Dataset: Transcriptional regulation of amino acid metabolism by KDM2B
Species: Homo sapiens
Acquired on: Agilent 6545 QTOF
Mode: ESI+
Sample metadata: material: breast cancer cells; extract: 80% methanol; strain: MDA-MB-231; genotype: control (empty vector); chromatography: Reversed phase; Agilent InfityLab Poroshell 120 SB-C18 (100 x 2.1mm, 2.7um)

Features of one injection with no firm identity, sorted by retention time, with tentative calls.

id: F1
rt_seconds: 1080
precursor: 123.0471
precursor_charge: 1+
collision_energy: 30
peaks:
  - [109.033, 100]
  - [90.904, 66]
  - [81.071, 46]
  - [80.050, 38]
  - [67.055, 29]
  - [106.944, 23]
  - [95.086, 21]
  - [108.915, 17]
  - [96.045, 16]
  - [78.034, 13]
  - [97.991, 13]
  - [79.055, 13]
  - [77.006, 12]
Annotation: Ion formula C4H11O2S+; adduct and structure open. This scan alone may not settle the call.

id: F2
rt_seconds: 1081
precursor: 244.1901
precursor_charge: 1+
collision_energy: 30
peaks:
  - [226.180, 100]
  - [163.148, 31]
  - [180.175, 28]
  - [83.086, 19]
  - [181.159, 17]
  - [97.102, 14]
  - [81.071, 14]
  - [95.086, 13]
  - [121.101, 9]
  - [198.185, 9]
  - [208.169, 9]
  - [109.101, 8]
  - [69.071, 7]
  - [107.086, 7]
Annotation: Ion C13H26NO3+, likely [M+H]+ of C13H25NO3; structure open. Class: Fatty Acyls. Estimated probability 0.97.
Candidates for C13H25NO3 [M+H]+, with the chance of each: 13-amino-13-oxotridecanoic acid, NC(=O)CCCCCCCCCCCC(=O)O (in silico) 21%; something else 79%
Peaks: 69.071 C5H9+; 81.071 C6H9+; 83.086 C6H11+; 95.086 C7H11+; 97.102 C7H13+; 107.086 C8H11+; 109.101 C8H13+; 121.101 C9H13+; 163.148 C12H19+ loss of CH7NO3; 180.175 C12H22N+ loss of CH2O2 + H2O; 181.159 C12H21O+ loss of CH5NO2; 198.185 C12H24NO+ loss of CH2O2

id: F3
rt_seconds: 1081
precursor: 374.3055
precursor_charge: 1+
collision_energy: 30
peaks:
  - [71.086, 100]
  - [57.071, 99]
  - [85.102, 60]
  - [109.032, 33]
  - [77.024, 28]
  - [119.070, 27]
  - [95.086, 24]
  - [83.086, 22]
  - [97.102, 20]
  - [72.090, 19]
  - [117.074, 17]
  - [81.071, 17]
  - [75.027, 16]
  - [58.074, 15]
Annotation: Fragments with one fitting formula: 119.070 C5H11O3+, 97.102 C7H13+, 95.086 C7H11+, 85.102 C6H13+, 83.086 C6H11+, 81.071 C6H9+, 77.024 C2H5O3+, 71.086 C5H11+.
